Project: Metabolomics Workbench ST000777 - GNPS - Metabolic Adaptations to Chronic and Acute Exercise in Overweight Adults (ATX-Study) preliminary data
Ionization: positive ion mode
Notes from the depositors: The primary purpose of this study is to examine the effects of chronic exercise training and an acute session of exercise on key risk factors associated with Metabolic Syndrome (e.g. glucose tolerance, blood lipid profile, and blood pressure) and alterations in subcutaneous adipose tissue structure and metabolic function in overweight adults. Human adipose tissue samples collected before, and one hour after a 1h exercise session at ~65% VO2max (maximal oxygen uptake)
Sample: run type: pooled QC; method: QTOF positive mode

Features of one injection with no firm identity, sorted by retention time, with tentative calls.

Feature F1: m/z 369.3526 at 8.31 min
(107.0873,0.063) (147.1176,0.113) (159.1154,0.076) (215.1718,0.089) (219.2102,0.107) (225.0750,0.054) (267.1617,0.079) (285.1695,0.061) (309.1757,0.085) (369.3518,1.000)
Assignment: By mass alone: 147.1176 C11H15+.

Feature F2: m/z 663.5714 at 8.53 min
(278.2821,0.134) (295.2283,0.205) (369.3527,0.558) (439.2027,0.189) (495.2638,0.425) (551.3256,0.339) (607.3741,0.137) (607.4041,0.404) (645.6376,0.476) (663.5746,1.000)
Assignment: Tentative composition C45H75O3+.

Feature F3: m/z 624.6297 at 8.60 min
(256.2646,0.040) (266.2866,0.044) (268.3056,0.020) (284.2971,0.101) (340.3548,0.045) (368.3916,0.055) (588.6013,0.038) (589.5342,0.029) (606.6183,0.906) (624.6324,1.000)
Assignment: Tentative composition C40H82NO3+. This spectrum alone may not be enough to confirm it. Estimated probability 0.68.

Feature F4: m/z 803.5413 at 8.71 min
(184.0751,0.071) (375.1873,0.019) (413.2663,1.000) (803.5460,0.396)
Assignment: Tentative composition C48H76NaO8+. Estimated probability 0.84.

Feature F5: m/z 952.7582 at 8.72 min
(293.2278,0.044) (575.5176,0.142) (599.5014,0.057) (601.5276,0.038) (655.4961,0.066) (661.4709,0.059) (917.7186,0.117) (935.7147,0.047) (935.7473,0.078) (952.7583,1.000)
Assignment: Tentative composition C57H103NNaO8+. This ion alone may not settle the call. Estimated probability 0.68.

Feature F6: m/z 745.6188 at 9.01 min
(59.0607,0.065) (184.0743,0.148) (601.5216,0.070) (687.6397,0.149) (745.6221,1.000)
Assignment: Tentative composition C42H86N2O6P+.

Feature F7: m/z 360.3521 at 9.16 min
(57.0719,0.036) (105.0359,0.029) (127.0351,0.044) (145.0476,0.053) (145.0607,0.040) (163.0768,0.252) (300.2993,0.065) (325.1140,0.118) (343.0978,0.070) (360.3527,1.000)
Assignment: By mass alone: 145.0607 C5H9N2O3+.

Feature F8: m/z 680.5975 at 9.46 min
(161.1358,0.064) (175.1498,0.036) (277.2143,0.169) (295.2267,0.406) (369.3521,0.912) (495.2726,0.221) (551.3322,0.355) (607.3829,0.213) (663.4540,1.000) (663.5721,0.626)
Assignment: Neutral losses: NH3 to 663.5721. Tentative composition C45H78NO3+. This ion alone may not settle the call.

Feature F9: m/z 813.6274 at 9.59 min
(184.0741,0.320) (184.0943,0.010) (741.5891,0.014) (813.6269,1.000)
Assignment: Likely the lipid SM 44:7;O2 (C49H87N2O6P, [M+H-H2O]+). Estimated probability 0.78.

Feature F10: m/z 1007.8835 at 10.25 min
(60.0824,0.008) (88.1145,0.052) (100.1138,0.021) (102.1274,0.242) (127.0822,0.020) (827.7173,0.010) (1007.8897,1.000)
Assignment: Tentative composition C65H116NO6+. What was isolated is the M+1 isotope of that ion. Estimated probability 0.65.

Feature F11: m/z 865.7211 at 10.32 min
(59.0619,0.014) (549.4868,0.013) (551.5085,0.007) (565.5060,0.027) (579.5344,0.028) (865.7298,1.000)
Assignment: Tentative composition C54H98NaO6+. This ion alone may not settle the call.

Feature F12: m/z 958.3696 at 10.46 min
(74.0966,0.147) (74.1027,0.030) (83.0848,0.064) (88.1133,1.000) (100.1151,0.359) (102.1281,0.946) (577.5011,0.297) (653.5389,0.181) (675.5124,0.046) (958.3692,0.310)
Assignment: By mass alone: 102.1281 C6H16N+, 74.0966 C4H12N+.

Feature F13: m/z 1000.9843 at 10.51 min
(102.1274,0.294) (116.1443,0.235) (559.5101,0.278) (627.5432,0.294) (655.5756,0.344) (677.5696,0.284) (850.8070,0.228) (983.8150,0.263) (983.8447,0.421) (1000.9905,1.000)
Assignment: By mass alone: 116.1443 C7H18N+, 102.1274 C6H16N+.

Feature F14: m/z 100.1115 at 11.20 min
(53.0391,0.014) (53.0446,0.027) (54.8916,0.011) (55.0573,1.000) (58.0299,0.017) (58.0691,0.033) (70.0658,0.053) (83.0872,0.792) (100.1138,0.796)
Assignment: Ion formula C6H14N+; adduct and structure open. A better scan would help confirm this.

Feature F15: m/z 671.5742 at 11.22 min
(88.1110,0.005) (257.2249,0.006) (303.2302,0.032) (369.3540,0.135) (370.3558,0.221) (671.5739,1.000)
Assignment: Main product ions: 369.3540 C27H45+, 303.2302 C18H32NaO2+. Tentative composition C45H76NaO2+.

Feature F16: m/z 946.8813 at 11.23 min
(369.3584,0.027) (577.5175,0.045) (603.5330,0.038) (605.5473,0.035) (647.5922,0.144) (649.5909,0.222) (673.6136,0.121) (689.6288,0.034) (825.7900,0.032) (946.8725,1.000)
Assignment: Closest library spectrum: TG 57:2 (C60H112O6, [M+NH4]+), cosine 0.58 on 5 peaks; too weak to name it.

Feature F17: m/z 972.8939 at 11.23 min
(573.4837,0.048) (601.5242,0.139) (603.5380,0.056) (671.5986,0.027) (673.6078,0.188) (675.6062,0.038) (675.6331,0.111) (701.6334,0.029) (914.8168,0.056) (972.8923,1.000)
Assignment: Ion formula C62H118NO6+; adduct and structure open. A better scan would help confirm this.

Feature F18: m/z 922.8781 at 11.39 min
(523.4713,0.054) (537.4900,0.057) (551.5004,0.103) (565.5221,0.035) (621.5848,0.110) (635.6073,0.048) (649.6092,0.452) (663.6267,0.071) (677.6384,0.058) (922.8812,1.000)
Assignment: Not annotated.

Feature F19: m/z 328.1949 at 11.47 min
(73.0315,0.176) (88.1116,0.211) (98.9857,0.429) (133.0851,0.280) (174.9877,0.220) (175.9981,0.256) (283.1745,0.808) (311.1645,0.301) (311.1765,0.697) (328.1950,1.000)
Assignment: Neutral losses: CH3NO to 283.1745. By mass alone: 88.1116 C5H14N+.

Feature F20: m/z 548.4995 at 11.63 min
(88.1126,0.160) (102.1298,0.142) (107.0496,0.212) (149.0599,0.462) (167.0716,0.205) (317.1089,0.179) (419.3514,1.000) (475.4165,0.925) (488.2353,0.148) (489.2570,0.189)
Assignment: By mass alone: 107.0496 C7H7O+, 88.1126 C5H14N+.

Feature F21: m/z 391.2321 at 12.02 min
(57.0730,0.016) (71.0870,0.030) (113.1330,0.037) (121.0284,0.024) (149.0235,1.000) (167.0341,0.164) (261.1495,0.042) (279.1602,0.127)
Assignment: Tentative composition C19H35O8+. This spectrum alone may not be enough to confirm it. Estimated probability 0.65.

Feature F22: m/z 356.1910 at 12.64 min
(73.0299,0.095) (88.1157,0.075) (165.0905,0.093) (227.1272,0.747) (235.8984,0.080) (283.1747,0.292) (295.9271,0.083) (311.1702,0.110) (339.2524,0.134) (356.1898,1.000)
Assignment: Neutral losses: CH3NO to 311.1702.

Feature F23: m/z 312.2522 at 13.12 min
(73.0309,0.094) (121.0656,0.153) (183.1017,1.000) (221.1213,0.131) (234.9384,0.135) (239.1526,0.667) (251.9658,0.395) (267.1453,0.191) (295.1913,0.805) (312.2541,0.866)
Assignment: Fragment formulas: 183.1017 C10H15O3+, 121.0656 C8H9O+. Tentatively NP-40, CC(C)(C)CC(C)(C)c1ccc(OCCOCCO)cc1 or a related isomer (C18H30O3, [M+NH4]+).

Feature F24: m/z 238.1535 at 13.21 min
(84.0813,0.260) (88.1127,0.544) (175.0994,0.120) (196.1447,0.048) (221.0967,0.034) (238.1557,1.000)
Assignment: By mass alone: 88.1127 C5H14N+, 84.0813 C5H10N+.

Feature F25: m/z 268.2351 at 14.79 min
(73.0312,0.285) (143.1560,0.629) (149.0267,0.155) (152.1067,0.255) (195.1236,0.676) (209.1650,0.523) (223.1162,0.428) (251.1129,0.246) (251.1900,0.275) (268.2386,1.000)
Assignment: Unassigned.

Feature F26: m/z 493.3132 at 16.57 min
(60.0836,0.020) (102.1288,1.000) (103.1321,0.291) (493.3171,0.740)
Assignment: Tentative composition C26H46NaO7+. This ion alone may not settle the call.

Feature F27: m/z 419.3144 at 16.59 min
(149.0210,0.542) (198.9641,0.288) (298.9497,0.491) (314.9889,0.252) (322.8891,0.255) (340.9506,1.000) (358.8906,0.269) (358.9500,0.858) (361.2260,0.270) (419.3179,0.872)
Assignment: Unknown.

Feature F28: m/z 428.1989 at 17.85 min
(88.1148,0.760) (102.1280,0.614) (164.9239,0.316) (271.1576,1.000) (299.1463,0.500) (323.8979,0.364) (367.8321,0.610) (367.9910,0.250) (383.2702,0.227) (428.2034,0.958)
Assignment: By mass alone: 102.1280 C6H16N+.

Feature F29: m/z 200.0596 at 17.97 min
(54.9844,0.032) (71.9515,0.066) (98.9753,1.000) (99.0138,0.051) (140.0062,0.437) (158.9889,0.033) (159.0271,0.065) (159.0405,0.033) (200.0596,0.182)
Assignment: Probably not a sample metabolite as such: calcium adduct ion, CaC7H14NO3+. Estimated probability 0.58.

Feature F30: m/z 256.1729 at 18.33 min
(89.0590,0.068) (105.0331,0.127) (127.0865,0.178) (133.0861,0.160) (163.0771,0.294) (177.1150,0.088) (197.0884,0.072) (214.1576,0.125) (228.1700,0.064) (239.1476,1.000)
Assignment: Neutral losses: NH3 to 239.1476. Tentative formulas, best first: C14H26NOS+, score 0.31.

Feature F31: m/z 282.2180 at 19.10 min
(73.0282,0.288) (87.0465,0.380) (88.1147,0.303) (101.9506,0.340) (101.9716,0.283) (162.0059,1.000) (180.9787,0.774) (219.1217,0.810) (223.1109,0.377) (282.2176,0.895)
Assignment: By mass alone: 73.0282 C3H5O2+.
